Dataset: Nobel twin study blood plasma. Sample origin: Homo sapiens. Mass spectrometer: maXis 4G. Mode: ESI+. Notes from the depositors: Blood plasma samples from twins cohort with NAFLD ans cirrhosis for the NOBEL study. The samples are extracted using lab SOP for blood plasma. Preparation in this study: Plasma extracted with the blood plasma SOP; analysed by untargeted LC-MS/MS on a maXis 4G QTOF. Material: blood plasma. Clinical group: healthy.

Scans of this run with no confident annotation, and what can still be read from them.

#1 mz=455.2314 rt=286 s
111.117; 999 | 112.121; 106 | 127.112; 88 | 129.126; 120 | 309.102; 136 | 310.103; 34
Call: By mass alone: 127.112 C8H15O+, 111.117 C8H15+. Formula: undetermined. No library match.

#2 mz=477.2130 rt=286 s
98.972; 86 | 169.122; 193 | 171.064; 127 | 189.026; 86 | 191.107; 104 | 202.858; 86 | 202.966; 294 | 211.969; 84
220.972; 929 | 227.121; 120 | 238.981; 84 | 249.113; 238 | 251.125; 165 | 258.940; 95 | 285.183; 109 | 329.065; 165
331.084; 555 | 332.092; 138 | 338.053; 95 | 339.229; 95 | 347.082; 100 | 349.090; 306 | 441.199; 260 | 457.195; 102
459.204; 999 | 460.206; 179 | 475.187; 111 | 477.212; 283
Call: Ion formula probably C26H29N4O5+.

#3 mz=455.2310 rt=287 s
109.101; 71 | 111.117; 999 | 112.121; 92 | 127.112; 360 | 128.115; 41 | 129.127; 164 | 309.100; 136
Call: By mass alone: 127.112 C8H15O+, 111.117 C8H15+, 109.101 C8H13+. Formula: undetermined. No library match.

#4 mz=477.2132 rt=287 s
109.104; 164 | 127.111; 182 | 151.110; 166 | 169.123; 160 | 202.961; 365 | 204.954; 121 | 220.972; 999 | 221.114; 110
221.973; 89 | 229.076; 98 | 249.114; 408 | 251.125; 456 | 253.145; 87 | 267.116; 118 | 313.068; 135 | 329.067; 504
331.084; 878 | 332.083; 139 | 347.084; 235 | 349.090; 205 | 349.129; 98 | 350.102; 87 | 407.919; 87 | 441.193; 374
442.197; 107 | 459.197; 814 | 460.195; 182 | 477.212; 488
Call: Mass differences fit 2 H2O to 441.193. By mass alone: 169.123 C10H17O2+. Formula: undetermined. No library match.

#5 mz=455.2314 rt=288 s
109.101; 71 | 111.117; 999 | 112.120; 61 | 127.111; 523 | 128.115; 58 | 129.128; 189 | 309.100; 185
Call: By mass alone: 129.128 C8H17O+, 111.117 C8H15+, 109.101 C8H13+. Formula candidates: C20H39O9S+ (score 0.14, explains 73%). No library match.

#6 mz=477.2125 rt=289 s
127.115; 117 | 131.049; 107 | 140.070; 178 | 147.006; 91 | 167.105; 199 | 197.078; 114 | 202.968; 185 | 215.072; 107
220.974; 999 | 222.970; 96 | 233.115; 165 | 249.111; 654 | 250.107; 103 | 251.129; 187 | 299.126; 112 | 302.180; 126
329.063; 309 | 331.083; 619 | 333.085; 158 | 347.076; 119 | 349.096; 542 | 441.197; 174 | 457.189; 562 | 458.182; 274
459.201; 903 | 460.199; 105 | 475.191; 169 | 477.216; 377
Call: Mass differences fit H2O to 459.201. By mass alone: 140.070 C7H10NO2+. Formula: undetermined. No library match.

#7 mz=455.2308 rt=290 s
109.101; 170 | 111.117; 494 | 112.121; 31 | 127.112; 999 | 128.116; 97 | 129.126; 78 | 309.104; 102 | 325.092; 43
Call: By mass alone: 127.112 C8H15O+, 111.117 C8H15+, 109.101 C8H13+. Formula: undetermined. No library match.

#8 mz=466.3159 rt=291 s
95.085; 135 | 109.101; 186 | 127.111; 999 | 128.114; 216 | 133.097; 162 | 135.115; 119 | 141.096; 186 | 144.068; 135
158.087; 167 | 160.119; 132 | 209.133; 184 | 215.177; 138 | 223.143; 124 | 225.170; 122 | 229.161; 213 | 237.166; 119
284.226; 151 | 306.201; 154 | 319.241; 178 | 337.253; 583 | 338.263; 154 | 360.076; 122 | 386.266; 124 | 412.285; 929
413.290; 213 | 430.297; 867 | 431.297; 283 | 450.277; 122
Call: The ion is C26H44NO6+.
